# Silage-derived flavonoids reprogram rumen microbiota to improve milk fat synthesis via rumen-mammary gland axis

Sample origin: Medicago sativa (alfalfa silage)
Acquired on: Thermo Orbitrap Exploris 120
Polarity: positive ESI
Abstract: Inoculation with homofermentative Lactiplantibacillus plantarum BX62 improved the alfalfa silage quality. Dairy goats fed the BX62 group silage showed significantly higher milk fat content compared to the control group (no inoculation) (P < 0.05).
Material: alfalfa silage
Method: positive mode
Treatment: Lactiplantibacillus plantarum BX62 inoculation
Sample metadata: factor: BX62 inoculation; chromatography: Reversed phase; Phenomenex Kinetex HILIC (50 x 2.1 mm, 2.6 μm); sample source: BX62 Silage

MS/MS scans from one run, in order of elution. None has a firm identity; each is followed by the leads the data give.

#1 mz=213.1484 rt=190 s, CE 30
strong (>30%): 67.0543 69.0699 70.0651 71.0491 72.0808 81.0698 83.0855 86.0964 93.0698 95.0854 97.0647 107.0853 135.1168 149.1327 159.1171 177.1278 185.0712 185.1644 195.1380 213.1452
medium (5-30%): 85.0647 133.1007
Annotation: Losses from the precursor: H2O to 195.1380, 2 H2O to 177.1278, 3 H2O to 159.1171, CH2O2 + H2O to 149.1327. Low-mass fragments fit 149.1327 C11H17+, 135.1168 C10H15+, 107.0853 C8H11+, 97.0647 C6H9O+, 95.0854 C7H11+, 93.0698 C7H9+, 85.0647 C5H9O+, 83.0855 C6H11+, 81.0698 C6H9+, 71.0491 C4H7O+, 69.0699 C5H9+, 67.0543 C5H7+.

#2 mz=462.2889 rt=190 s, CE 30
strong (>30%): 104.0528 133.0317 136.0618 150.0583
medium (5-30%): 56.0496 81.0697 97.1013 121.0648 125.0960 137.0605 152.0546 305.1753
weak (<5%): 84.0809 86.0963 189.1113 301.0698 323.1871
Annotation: Ion formula probably C23H44NO6S+. This scan alone may not settle the call. Confidence 0.70.
Peak assignments: m/z 189.1113 C9H17O4+; m/z 152.0546 C4H10NO5+; m/z 150.0583 C5H12NO2S+; m/z 137.0605 C8H9O2+; m/z 133.0317 C5H9O2S+; m/z 125.0960 C8H13O+; m/z 121.0648 C8H9O+; m/z 104.0528 C4H10NS+; m/z 97.1013 C7H13+; m/z 86.0963 C5H12N+; m/z 84.0809 C5H10N+; m/z 81.0697 C6H9+; m/z 56.0496 C3H6N+

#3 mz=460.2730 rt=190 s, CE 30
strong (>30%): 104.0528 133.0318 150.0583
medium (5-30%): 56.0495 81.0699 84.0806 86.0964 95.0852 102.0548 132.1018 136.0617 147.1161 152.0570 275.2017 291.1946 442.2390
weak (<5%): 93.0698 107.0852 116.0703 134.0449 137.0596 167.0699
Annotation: Ion formula probably C23H42NO6S+. Confidence 0.76.
Peak assignments: m/z 291.1946 C18H27O3+ (loss of C5H15NO3S); m/z 167.0699 C9H11O3+; m/z 150.0583 C5H12NO2S+; m/z 147.1161 C11H15+; m/z 137.0596 C8H9O2+; m/z 134.0449 C4H8NO4+; m/z 133.0318 C5H9O2S+; m/z 132.1018 C6H14NO2+; m/z 116.0703 C5H10NO2+; m/z 107.0852 C8H11+; m/z 104.0528 C4H10NS+; m/z 102.0548 C4H8NO2+; m/z 95.0852 C7H11+; m/z 93.0698 C7H9+; m/z 86.0964 C5H12N+; m/z 84.0806 C5H10N+; m/z 81.0699 C6H9+; m/z 56.0495 C3H6N+

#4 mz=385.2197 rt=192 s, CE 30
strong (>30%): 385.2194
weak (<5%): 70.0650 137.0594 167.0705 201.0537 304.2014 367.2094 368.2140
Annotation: Losses from the precursor: H2O to 367.2094. Low-mass fragments fit 167.0705 C9H11O3+, 70.0650 C4H8N+. Possible markers: 70.0650 (proline immonium).

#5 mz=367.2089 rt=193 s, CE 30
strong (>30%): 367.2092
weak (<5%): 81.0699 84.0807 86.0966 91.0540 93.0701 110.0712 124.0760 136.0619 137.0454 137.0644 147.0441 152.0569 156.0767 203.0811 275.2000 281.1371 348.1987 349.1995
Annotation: Losses from the precursor: H2O to 349.1995. Low-mass fragments fit 156.0767 C6H10N3O2+, 137.0454 C5H5N4O+, 136.0619 C5H6N5+, 124.0760 C7H10NO+, 110.0712 C5H8N3+, 93.0701 C7H9+, 91.0540 C7H7+, 86.0966 C5H12N+, 84.0807 C5H10N+, 81.0699 C6H9+. Possible markers: 136.0619 (protonated adenine), 110.0712 (histidine immonium).

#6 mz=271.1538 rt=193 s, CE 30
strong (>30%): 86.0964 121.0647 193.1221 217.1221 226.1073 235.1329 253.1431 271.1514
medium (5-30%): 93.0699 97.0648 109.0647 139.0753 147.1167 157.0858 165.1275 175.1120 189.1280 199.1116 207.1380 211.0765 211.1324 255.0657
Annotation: Losses from the precursor: H2O to 253.1431, 2 H2O to 235.1329, 3 H2O to 217.1221, C2H4O2 to 211.1324. Low-mass fragments fit 165.1275 C11H17O+, 157.0858 C8H13O3+, 147.1167 C11H15+, 121.0647 C8H9O+, 109.0647 C7H9O+, 97.0648 C6H9O+, 93.0699 C7H9+, 86.0964 C5H12N+. Possible markers: 86.0964 (leucine or isoleucine immonium).

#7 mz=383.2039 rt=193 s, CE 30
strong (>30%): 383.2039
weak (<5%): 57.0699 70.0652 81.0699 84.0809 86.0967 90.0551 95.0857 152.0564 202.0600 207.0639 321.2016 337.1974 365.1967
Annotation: Low-mass fragments fit 95.0857 C7H11+, 90.0551 C3H8NO2+, 86.0967 C5H12N+, 84.0809 C5H10N+, 81.0699 C6H9+, 70.0652 C4H8N+, 57.0699 C4H9+. Possible markers: 86.0967 (leucine or isoleucine immonium), 84.0809 (lysine or pipecolate immonium), 70.0652 (proline immonium).

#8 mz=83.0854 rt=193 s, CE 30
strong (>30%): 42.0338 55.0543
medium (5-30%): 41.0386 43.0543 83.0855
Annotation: Composition C6H11+; not identified further. Some main peaks are unassigned, so the spectrum may be mixed.

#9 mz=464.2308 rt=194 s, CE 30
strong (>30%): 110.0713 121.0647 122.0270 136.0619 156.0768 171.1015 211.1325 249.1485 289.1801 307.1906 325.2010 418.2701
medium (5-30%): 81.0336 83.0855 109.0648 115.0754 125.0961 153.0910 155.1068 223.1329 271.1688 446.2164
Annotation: Ion C21H38NO8S+, likely [M+H]+ of C21H37NO8S; structure open. This scan alone may not settle the call. Confidence 0.72.
Peak assignments: m/z 325.2010 C18H29O5+ (loss of C3H9NO3S); m/z 307.1906 C18H27O4+ (loss of C3H11NO4S); m/z 289.1801 C18H25O3+ (loss of C3H13NO5S); m/z 271.1688 C18H23O2+ (loss of C3H15NO6S); m/z 249.1485 C15H21O3+; m/z 223.1329 C13H19O3+; m/z 211.1325 C12H19O3+; m/z 171.1015 C9H15O3+; m/z 155.1068 C9H15O2+; m/z 153.0910 C9H13O2+; m/z 125.0961 C8H13O+; m/z 122.0270 C3H8NO2S+; m/z 121.0647 C8H9O+; m/z 115.0754 C6H11O2+; m/z 109.0648 C7H9O+; m/z 83.0855 C6H11+; m/z 81.0336 C5H5O+

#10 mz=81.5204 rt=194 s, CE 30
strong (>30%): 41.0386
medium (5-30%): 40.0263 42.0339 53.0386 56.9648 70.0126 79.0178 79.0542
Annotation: No annotation. The spectrum may be mixed.

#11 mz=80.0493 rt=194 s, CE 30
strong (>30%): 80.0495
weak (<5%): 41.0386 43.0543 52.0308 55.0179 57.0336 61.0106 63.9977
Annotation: Ion formula probably C5H6N+.

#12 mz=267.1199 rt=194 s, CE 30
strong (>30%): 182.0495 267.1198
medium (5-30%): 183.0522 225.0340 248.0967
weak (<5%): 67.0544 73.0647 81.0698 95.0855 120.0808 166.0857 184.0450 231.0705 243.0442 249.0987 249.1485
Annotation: Low-mass fragments fit 120.0808 C8H10N+, 95.0855 C7H11+, 81.0698 C6H9+.

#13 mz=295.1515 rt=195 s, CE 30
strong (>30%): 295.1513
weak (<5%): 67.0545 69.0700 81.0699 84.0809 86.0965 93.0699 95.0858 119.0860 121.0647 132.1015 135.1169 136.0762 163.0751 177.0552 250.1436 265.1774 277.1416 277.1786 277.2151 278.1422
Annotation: Losses from the precursor: H2O to 277.1416. Low-mass fragments fit 135.1169 C10H15+, 132.1015 C6H14NO2+, 119.0860 C9H11+, 95.0858 C7H11+, 93.0699 C7H9+, 86.0965 C5H12N+, 84.0809 C5H10N+, 81.0699 C6H9+, 69.0700 C5H9+, 67.0545 C5H7+. Possible markers: 86.0965 (leucine or isoleucine immonium).

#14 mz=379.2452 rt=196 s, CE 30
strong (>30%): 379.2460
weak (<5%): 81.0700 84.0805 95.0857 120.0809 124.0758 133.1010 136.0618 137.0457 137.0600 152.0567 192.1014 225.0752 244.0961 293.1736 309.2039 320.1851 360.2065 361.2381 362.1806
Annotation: Low-mass fragments fit 137.0600 C8H9O2+, 137.0457 C5H5N4O+, 136.0618 C5H6N5+, 133.1010 C10H13+, 124.0758 C7H10NO+, 120.0809 C8H10N+, 95.0857 C7H11+, 84.0805 C5H10N+, 81.0700 C6H9+. Possible markers: 136.0618 (protonated adenine), 84.0805 (lysine or pipecolate immonium).

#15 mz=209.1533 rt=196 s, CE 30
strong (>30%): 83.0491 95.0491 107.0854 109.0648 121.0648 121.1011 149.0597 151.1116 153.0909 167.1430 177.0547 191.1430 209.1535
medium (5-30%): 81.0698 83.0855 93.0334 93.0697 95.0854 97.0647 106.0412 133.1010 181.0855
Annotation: Ion C13H21O2+, likely [M+H]+ of C13H20O2; structure open. Confidence 0.84.
Peak assignments: m/z 209.1535 precursor; m/z 191.1430 C13H19O+ (loss of H2O); m/z 167.1430 C11H19O+ (loss of C2H2O); m/z 153.0909 C9H13O2+ (loss of C4H8); m/z 151.1116 C10H15O+ (loss of C3H6O); m/z 133.1010 C10H13+ (loss of C3H8O2); m/z 121.1011 C9H13+ (loss of C4H8O2); m/z 121.0648 C8H9O+ (loss of C5H12O); m/z 109.0648 C7H9O+ (loss of C6H12O); m/z 107.0854 C8H11+ (loss of C5H10O2); m/z 106.0412 C7H6O+•; m/z 97.0647 C6H9O+ (loss of C7H12O); m/z 95.0854 C7H11+ (loss of C6H10O2); m/z 95.0491 C6H7O+ (loss of C7H14O); m/z 93.0697 C7H9+ (loss of C6H12O2); m/z 93.0334 C6H5O+ (loss of C7H16O); m/z 83.0855 C6H11+ (loss of C7H10O2); m/z 83.0491 C5H7O+ (loss of C8H14O); m/z 81.0698 C6H9+ (loss of C7H12O2)
Chance of each structure for C13H20O2 [M+H]+: CC(=O)C=CC12OC1(C)CCCC2(C)C 0.11; something else 0.89

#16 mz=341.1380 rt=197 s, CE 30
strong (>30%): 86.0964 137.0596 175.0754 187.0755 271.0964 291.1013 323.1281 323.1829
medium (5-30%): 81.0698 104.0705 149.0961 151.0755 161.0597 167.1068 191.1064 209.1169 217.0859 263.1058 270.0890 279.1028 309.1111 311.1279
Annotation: Losses from the precursor: H2O to 323.1281. Low-mass fragments fit 167.1068 C10H15O2+, 151.0755 C9H11O2+, 149.0961 C10H13O+, 137.0596 C8H9O2+, 104.0705 C4H10NO2+, 86.0964 C5H12N+, 81.0698 C6H9+. Possible markers: 86.0964 (leucine or isoleucine immonium). The spectrum may be mixed.

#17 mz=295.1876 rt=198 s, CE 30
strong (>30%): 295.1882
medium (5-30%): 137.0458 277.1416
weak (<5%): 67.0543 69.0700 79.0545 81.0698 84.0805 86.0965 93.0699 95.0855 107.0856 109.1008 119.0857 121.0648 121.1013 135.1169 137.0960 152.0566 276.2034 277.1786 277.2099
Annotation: Low-mass fragments fit 137.0458 C5H5N4O+, 109.1008 C8H13+, 95.0855 C7H11+, 93.0699 C7H9+, 86.0965 C5H12N+, 84.0805 C5H10N+, 81.0698 C6H9+, 79.0545 C6H7+, 69.0700 C5H9+, 67.0543 C5H7+. Possible markers: 84.0805 (lysine or pipecolate immonium). The spectrum may be mixed.

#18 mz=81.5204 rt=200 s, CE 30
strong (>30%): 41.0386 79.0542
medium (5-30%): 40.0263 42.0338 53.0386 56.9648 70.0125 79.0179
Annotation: Unassigned. The spectrum may be mixed.

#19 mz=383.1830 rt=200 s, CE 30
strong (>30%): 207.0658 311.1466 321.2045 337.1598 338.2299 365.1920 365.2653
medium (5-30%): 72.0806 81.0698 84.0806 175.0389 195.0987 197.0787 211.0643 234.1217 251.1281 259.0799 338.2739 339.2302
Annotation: Low-mass fragments fit 84.0806 C5H10N+, 81.0698 C6H9+, 72.0806 C4H10N+. Possible markers: 84.0806 (lysine or pipecolate immonium). The spectrum may be mixed.

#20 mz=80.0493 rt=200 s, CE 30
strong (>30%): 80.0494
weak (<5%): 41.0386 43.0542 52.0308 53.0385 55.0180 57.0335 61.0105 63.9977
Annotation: Ion formula probably C5H6N+.

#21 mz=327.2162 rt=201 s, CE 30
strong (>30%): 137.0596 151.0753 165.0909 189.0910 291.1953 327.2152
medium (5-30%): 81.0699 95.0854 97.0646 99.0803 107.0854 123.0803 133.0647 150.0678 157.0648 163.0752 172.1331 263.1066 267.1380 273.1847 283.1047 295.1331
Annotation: Ion formula probably C18H31O5+. Confidence 0.70.
Peak assignments: m/z 327.2152 precursor; m/z 291.1953 C18H27O3+ (loss of 2 H2O); m/z 273.1847 C18H25O2+ (loss of 3 H2O); m/z 165.0909 C10H13O2+ (loss of C8H18O3); m/z 163.0752 C10H11O2+ (loss of C8H20O3); m/z 157.0648 C11H9O+ (loss of C7H22O4); m/z 151.0753 C9H11O2+ (loss of C9H20O3); m/z 150.0678 C9H10O2+•; m/z 137.0596 C8H9O2+ (loss of C10H22O3); m/z 133.0647 C9H9O+ (loss of C9H22O4); m/z 123.0803 C8H11O+; m/z 107.0854 C8H11+; m/z 99.0803 C6H11O+; m/z 97.0646 C6H9O+; m/z 95.0854 C7H11+; m/z 81.0699 C6H9+

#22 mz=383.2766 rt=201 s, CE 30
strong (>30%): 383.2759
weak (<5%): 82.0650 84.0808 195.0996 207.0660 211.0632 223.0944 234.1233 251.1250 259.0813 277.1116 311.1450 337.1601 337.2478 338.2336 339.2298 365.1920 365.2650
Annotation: Low-mass fragments fit 84.0808 C5H10N+, 82.0650 C5H8N+. Possible markers: 84.0808 (lysine or pipecolate immonium). The spectrum may be mixed.
